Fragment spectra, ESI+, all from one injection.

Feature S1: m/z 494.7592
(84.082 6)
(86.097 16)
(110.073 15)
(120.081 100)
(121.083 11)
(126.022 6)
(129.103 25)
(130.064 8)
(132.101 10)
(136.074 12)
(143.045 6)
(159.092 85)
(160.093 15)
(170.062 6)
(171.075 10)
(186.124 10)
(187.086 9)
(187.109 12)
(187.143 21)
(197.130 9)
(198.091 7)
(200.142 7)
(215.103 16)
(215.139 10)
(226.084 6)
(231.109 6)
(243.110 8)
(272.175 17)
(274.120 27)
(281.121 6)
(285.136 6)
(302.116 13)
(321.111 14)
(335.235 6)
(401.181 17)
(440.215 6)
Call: Fragments with one fitting formula: 159.092 C10H11N2+, 143.045 C5H7N2O3+. RT 228 s.

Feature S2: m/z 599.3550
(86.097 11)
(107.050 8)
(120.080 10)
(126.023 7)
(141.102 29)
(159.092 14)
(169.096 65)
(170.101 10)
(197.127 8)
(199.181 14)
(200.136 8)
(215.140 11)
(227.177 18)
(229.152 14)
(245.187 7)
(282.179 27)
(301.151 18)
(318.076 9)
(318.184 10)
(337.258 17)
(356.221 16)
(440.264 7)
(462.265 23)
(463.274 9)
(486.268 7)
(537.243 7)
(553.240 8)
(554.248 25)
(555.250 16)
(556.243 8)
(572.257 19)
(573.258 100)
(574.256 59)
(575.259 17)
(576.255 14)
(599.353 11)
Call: Composition C31H47N6O6+; not identified further. This scan alone may not settle the call. RT 245 s.

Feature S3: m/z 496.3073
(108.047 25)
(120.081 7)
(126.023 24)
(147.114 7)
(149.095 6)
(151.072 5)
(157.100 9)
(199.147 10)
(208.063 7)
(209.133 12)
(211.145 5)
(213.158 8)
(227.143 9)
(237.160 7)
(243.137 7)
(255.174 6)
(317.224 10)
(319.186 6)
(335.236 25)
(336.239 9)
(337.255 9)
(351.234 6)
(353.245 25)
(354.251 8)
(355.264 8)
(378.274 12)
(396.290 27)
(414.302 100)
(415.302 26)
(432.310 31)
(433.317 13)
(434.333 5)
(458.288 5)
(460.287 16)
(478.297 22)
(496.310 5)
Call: Mass differences fit H2O to 478.297, 2 H2O to 460.287. RT 261 s.

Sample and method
Organism: Mus musculus
Acquired on: impact
Method: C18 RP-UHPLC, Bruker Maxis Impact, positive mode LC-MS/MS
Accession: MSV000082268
